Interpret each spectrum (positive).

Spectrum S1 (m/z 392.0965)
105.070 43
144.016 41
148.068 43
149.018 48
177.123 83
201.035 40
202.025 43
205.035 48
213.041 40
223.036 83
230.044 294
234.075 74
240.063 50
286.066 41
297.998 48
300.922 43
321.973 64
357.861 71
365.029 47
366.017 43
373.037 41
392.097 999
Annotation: Likely formula C16H19NO9 ([M+Na]+, ion C16H19NNaO9+). A better scan would help confirm this. (p = 0.85). Eluted at 61 s.
Structure candidates for C16H19NO9 [M+Na]+, most likely first: O=C(O)CC1(OC2OC(CO)C(O)C(O)C2O)C(=O)Nc2ccccc21, p=0.13; something else, p=0.87
Assigned peaks: 105.070 C8H9+; 205.035 C7H9O7+; 213.041 C9H9O6+; 223.036 C12H8NaO3+; 230.044 C10H9NNaO4+; 240.063 C12H11NNaO3+; 392.097 precursor

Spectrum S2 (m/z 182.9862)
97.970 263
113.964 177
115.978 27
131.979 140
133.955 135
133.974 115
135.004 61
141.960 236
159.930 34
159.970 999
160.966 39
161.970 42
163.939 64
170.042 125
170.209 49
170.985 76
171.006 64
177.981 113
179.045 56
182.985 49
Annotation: Likely inorganic or metal-containing ion. (p = 0.80). Eluted at 62 s.

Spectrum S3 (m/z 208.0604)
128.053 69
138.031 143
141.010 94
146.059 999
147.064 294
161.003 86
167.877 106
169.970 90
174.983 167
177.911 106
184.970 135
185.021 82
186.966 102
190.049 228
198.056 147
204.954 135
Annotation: Likely formula C10H9NO4 ([M+H]+, ion C10H10NO4+). (p = 0.75). Eluted at 64 s.
Assigned peaks: 146.059 C9H8NO+ (loss of CH2O3); 190.049 C10H8NO3+ (loss of H2O)

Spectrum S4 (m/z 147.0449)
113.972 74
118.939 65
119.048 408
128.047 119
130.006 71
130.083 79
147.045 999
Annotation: Best ion formula, uncertain: C9H7O2+. (p = 0.66). Eluted at 64 s.
Assigned peaks: 119.048 C8H7O+ (loss of CO); 147.045 precursor

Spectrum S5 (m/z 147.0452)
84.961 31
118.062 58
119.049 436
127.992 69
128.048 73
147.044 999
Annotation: Composition C9H7O2+; not identified further. A better scan would help confirm this. (p = 0.91). Eluted at 65 s.
Assigned peaks: 119.049 C8H7O+ (loss of CO); 147.044 precursor

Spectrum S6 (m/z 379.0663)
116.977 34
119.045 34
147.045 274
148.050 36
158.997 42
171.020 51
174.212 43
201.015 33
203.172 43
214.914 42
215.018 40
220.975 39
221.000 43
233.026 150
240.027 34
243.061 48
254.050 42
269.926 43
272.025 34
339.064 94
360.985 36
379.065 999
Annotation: Best ion formula, uncertain: C15H16NaO10+. A better scan would help confirm this. Eluted at 66 s.

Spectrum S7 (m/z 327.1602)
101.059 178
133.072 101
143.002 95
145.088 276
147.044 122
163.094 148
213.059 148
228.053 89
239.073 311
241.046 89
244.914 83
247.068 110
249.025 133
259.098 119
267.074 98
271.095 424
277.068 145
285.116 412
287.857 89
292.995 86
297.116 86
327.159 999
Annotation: Composition C20H23O4+; not identified further. A better scan would help confirm this. Eluted at 66 s.

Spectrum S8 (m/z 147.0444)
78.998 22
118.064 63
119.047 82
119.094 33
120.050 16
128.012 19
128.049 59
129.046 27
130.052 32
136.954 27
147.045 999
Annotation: Best ion formula, uncertain: C9H7O2+. Eluted at 66 s.

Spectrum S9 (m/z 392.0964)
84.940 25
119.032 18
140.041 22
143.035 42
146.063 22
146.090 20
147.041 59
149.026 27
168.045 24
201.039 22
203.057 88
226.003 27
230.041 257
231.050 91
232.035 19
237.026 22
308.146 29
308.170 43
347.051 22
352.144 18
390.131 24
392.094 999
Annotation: Likely formula C16H19NO9 ([M+Na]+, ion C16H19NNaO9+). A better scan would help confirm this. (p = 0.89). Eluted at 66 s.
Structure candidates for C16H19NO9 [M+Na]+, most likely first: O=C(O)CC1(OC2OC(CO)C(O)C(O)C2O)C(=O)Nc2ccccc21, p=0.13; something else, p=0.87
Assigned peaks: 143.035 C6H7O4+; 147.041 C7H8NaO2+; 168.045 C11H6NO+; 203.057 C8H11O6+; 230.041 C10H9NNaO4+; 231.050 C9H11O7+; 392.094 precursor

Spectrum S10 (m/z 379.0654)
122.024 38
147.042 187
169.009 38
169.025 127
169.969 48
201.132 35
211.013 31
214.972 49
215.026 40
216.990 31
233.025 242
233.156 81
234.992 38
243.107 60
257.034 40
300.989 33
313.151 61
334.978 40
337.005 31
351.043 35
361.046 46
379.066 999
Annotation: Best ion formula, uncertain: C15H16NaO10+. A better scan would help confirm this. Eluted at 67 s.

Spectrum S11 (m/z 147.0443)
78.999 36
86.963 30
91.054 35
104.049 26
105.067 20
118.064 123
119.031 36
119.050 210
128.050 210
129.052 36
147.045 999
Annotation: Best ion formula, uncertain: C9H7O2+. Eluted at 67 s.

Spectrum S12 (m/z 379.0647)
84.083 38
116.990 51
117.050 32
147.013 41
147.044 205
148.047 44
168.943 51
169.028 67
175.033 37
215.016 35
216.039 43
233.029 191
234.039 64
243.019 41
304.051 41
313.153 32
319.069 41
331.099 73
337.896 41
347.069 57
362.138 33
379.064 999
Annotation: Best ion formula, uncertain: C15H16NaO10+. A better scan would help confirm this. Eluted at 68 s.

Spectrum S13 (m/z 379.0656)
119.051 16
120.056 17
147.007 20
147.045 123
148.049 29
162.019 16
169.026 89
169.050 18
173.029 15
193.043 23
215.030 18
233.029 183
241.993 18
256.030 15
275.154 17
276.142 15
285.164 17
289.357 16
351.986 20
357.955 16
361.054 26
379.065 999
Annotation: Best ion formula, uncertain: C15H16NaO10+. A better scan would help confirm this. (p = 0.82). Eluted at 68 s.
Structure candidates for C15H16O10 [M+Na]+, most likely first: Coumaroyl + C6H9O8, O=C(C=Cc1ccc(O)cc1)OC(C(=O)O)C(O)C(O)C(O)C(=O)O, p=0.15; something else, p=0.85
Assigned peaks: 147.045 C9H7O2+; 169.026 C9H6NaO2+; 169.050 C8H9O4+; 173.029 C3H9O8+; 215.030 C10H8NaO4+; 361.054 C15H14NaO9+ (loss of H2O); 379.065 precursor

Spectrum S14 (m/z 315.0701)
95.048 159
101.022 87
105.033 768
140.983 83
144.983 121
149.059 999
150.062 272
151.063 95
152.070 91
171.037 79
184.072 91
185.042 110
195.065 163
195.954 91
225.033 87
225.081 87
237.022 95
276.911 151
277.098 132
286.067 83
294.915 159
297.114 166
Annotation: Tentatively 2-benzoyloxy-3,4,5-trihydroxyhexanedioic acid, O=C(OC(C(=O)O)C(O)C(O)C(O)C(=O)O)c1ccccc1 (C13H14O9, [M+H]+). A better scan would help confirm this. (p = 0.59). Eluted at 69 s.
Structure candidates for C13H14O9 [M+H]+, most likely first: 2-benzoyloxy-3,4,5-trihydroxyhexanedioic acid, O=C(OC(C(=O)O)C(O)C(O)C(O)C(=O)O)c1ccccc1, p=0.59; something else, p=0.41
Assigned peaks: 95.048 C6H7O+; 101.022 C4H5O3+; 105.033 C7H5O+; 149.059 C9H9O2+; 195.065 C10H11O4+

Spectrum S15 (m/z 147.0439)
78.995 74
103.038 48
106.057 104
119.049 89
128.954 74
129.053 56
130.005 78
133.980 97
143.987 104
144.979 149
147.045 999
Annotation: Best ion formula, uncertain: C9H7O2+. Eluted at 71 s.

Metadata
Organism or sample type: Citrus sinensis
Mass spectrometer: maXis 4G
Study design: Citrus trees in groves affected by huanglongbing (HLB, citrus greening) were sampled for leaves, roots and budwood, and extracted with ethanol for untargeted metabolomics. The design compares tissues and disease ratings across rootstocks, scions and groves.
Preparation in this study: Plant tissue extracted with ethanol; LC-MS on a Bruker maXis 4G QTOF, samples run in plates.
Strain: Hamlin
Material: Roots
Hlb disease rating: 1
Genotype: rootstock: Swingle
Title: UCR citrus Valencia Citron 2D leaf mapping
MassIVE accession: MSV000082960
